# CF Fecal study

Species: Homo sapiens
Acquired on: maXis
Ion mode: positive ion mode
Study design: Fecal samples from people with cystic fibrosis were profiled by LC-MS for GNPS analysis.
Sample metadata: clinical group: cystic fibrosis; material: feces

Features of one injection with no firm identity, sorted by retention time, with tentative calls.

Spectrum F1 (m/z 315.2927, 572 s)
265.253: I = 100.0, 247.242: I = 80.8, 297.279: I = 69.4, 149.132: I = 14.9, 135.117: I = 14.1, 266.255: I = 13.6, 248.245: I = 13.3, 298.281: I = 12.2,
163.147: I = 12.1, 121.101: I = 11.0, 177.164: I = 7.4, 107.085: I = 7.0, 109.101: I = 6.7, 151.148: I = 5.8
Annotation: Small ions: 109.101 C8H13+, 107.085 C8H11+.

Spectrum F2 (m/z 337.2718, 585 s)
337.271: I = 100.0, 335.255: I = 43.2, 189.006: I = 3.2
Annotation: Ion formula probably C21H37O3+. A better scan would help confirm this.

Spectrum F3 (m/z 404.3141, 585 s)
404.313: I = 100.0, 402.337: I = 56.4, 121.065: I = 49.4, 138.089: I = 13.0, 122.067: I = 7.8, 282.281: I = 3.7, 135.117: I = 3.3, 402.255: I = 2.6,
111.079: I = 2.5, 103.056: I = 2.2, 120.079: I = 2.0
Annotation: Ion formula probably C25H42NO3+. A better scan would help confirm this.

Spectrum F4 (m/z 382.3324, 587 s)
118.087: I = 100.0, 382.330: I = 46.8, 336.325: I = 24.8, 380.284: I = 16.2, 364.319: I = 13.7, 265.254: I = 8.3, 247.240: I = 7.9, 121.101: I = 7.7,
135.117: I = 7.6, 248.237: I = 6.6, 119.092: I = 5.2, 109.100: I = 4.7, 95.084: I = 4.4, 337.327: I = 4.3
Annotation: A weak lead: FA 18:1 amide of norvaline, C23H43NO3, [M+H]+.
Peak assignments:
118.087: C5H12NO2+
121.101: C9H13+
135.117: C10H15+
248.237: C17H30N+
336.325: C22H42NO+ loss of CH2O2
364.319: C23H42NO2+ loss of H2O
382.330: C23H44NO3+ precursor

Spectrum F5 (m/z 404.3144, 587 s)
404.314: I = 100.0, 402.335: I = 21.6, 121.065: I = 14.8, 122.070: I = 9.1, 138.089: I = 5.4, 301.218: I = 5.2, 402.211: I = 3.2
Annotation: Ion formula probably C25H42NO3+. A better scan would help confirm this.

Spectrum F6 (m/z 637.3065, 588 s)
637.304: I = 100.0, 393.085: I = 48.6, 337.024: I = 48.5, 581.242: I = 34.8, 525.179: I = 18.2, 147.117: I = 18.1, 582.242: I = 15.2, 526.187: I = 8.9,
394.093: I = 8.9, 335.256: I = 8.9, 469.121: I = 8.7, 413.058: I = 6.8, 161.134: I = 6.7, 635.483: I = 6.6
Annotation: Ion formula probably C33H51O8P2+.
Peak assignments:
147.117: C11H15+
335.256: C21H35O3+
393.085: C15H23O8P2+
394.093: C15H24O8P2+•
525.179: C25H35O8P2+
526.187: C25H36O8P2+•
581.242: C29H43O8P2+ loss of C4H8
637.304: C33H51O8P2+ precursor
Candidates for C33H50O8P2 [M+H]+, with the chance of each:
CC(C)(C)c1ccc(OP2(=O)OCC3(CO2)COP(=O)(Oc2ccc(C(C)(C)C)cc2C(C)(C)C)OC3)c(C(C)(C)C)c1 0.47
other 0.53

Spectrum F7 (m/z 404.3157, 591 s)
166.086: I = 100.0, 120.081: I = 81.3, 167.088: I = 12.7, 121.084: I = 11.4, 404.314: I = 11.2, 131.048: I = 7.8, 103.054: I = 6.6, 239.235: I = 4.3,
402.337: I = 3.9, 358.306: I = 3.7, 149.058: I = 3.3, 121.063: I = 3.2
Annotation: [M+H]+ of C25H41NO3; probably Phe-C16:0, CCCCCCCCCCCCCCCC(=O)NC(Cc1ccccc1)C(=O)O or a near isomer. Likely class: Carboxylic acids and derivatives.
Peak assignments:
103.054: C8H7+
120.081: C8H10N+
131.048: C9H7O+
166.086: C9H12NO2+
404.314: C25H42NO3+ precursor
Candidates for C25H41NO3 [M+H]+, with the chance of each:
Phe-C16:0, CCCCCCCCCCCCCCCC(=O)NC(Cc1ccccc1)C(=O)O 0.89
other 0.11

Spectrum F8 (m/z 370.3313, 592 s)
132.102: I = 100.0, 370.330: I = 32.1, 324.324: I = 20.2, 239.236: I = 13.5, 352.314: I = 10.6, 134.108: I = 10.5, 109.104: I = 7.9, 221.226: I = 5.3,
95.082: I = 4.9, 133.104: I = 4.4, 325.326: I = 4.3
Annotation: Tentatively Leu-C16:0, CCCCCCCCCCCCCCCC(=O)NC(CC(C)C)C(=O)O or a related isomer (C22H43NO3, [M+H]+). Likely class: Carboxylic acids and derivatives.
Peak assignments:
132.102: C6H14NO2+
221.226: C16H29+
239.236: C16H31O+
324.324: C21H42NO+ loss of CH2O2
370.330: C22H44NO3+ precursor
Candidates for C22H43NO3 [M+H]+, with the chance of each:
Leu-C16:0, CCCCCCCCCCCCCCCC(=O)NC(CC(C)C)C(=O)O 0.36
N-Palmitoyl isoleucine, CCCCCCCCCCCCCCCC(=O)NC(C(=O)O)C(C)CC 0.07
other 0.57
